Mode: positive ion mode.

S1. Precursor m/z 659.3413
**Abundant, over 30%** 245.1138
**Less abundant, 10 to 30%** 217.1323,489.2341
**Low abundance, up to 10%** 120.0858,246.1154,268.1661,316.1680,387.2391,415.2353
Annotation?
[M+H]+ of C32H46N6O9; a weak lead is CC(NC(=O)C(N)C(C)C)C(=O)N1CCCC1C(=O)NC(Cc1ccccc1)C(=O)N1CCCC1C(=O)NC(CCC(=O)O)C(=O)O or something close to it. Likely class: Carboxylic acids and derivatives. Confidence 0.51. RT = 3.7 min.
Possible structures for C32H46N6O9 [M+H]+ (probability): CC(NC(=O)C(N)C(C)C)C(=O)N1CCCC1C(=O)NC(Cc1ccccc1)C(=O)N1CCCC1C(=O)NC(CCC(=O)O)C(=O)O 0.35; CC(N)C(=O)NC(C(=O)N1CCCC1C(=O)NC(Cc1ccccc1)C(=O)N1CCCC1C(=O)NC(CCC(=O)O)C(=O)O)C(C)C (in silico) 0.06; none of these 0.59
Assigned peaks: 489.2341 C24H33N4O7+; 268.1661 C13H22N3O3+

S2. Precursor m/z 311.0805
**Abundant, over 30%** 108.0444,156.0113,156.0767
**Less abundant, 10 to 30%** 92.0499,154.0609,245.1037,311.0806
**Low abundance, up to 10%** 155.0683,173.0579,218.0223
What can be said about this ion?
Likely Sulfadimethoxine, COc1cc(NS(=O)(=O)c2ccc(N)cc2)nc(OC)n1 (C12H14N4O4S, [M+H]+). Confidence 0.79. RT = 4.4 min.
Possible structures for C12H14N4O4S [M+H]+ (probability): Sulfadimethoxine, COc1cc(NS(=O)(=O)c2ccc(N)cc2)nc(OC)n1 0.79; sulphamoprine, COc1cc(OC)nc(NS(=O)(=O)c2ccc(N)cc2)n1 0.09; Sulfadoxine, COc1ncnc(NS(=O)(=O)c2ccc(N)cc2)c1OC 0.05; none of these 0.07
Assigned peaks: 311.0806 precursor; 245.1037 C12H13N4O2+ loss of H2O2S; 218.0223 C6H8N3O4S+ loss of C6H7N; 156.0767 C6H10N3O2+; 156.0113 C6H6NO2S+; 154.0609 C6H8N3O2+; 108.0444 C6H6NO+; 92.0499 C6H6N+

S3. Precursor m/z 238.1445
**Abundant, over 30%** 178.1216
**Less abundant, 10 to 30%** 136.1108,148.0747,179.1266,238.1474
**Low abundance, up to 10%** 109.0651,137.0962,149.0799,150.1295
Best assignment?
C13H20NO3+; most likely C13H19NO3 as [M+H]+. No structure assigned. Confidence 0.85. RT = 5.4 min.
Assigned peaks: 178.1216 C11H16NO+ loss of C2H4O2; 148.0747 C9H10NO+ loss of C4H10O2; 137.0962 C9H13O+; 109.0651 C7H9O+

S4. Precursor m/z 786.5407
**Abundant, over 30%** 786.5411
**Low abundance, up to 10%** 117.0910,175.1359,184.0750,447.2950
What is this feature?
Tentative composition C46H77NO7P+. A better scan would help confirm this. Confidence 0.72. RT = 10.1 min.
Assigned peaks: 786.5411 precursor; 184.0750 C12H10NO+; 175.1359 C12H17N+•; 117.0910 C6H13O2+

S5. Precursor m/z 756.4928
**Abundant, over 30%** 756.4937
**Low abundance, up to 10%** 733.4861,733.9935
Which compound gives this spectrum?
Tentative composition C44H71NO7P+. A better scan would help confirm this. RT = 10.3 min

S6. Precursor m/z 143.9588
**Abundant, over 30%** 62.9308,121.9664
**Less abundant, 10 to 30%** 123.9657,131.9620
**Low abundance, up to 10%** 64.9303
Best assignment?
Reads as inorganic or metal-containing ion. Confidence 0.80. RT = 12.3 min

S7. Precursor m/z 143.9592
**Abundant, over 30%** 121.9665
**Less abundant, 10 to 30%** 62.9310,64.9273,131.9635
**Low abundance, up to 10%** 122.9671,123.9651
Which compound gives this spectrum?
Reads as inorganic or metal-containing ion. Confidence 0.80. RT = 12.3 min

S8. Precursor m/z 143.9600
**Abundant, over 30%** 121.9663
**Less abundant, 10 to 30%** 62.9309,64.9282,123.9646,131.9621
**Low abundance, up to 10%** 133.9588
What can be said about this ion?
Reads as inorganic or metal-containing ion. Confidence 0.80. RT = 12.4 min

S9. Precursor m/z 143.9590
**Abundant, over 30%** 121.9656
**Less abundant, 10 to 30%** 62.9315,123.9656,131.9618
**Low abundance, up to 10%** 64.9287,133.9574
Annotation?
Reads as inorganic or metal-containing ion. Confidence 0.80. RT = 12.6 min

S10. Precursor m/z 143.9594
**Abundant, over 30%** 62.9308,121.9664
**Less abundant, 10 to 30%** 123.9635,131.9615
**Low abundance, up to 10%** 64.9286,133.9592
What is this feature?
Reads as inorganic or metal-containing ion. Confidence 0.80. RT = 12.7 min

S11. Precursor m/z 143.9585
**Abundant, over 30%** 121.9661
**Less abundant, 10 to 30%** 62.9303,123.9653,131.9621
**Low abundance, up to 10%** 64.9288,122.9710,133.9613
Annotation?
Reads as inorganic or metal-containing ion. Confidence 0.80. RT = 12.7 min

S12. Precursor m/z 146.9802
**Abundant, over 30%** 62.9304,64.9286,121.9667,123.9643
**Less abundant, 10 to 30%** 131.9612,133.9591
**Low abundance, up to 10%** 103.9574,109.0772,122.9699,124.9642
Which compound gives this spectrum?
Reads as inorganic or metal-containing ion. Confidence 0.80. RT = 13.1 min

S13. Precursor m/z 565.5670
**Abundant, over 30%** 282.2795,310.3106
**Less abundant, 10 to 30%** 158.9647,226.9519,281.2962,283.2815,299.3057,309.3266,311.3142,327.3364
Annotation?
[M+H]+ of C36H72N2O2; a weak lead is N-[2-(hexadecanoylamino)ethyl]octadecanamide, CCCCCCCCCCCCCCCCCC(=O)NCCNC(=O)CCCCCCCCCCCCCCC or something close to it. Likely class: Fatty Acyls. Confidence 0.58. RT = 13.1 min.
Possible structures for C36H72N2O2 [M+H]+ (probability): N-[2-(hexadecanoylamino)ethyl]octadecanamide, CCCCCCCCCCCCCCCCCC(=O)NCCNC(=O)CCCCCCCCCCCCCCC 0.58; none of these 0.42
Assigned peaks: 327.3364 C20H43N2O+; 310.3106 C20H40NO+; 309.3266 C20H41N2+; 299.3057 C18H39N2O+; 282.2795 C18H36NO+; 281.2962 C18H37N2+

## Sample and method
Acquired on: maXis
Run type: blank
Method: C18 RP-UHPLC, positive, maXis Impact
Title: GFOP - Food - Plate7 cheese
Keywords: Global FoodOmics Food cheese untargeted
